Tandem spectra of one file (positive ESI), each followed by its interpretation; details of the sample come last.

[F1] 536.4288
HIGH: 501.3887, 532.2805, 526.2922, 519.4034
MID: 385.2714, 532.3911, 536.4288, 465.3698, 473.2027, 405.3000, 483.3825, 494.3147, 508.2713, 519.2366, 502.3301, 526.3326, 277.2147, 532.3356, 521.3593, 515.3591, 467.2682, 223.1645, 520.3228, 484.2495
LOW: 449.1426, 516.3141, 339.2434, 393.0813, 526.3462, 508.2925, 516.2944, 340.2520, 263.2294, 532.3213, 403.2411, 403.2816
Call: Ion formula probably C32H58NO5+. Some main peaks are unassigned, so the spectrum may be mixed. RT 1.3 min.

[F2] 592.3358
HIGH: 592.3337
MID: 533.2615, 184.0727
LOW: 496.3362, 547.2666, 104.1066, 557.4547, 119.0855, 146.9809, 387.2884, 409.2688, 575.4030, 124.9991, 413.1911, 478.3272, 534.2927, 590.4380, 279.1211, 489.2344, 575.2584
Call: A weak lead: LPC 22:5, C30H52NO7P, [M+Na]+. Estimated probability 0.63. RT 1.5 min.
Peak assignments: 104.1066 = C5H14NO+ | 119.0855 = C9H11+ | 146.9809 = C2H5NaO4P+ | 533.2615 = C27H43NaO7P+ loss of C3H9N | 592.3337 = precursor

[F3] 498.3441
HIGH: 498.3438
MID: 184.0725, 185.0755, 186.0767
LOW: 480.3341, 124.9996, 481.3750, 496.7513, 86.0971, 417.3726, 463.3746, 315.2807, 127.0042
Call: Ion formula probably C24H51NO7P+. What was isolated is the M+2 isotope of that ion. Estimated probability 0.66. RT 1.5 min.

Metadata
This injection: run type: pooled QC
Project: Metabolomics Workbench ST000670 - GNPS - Exposure to high fat diets and bisphenol
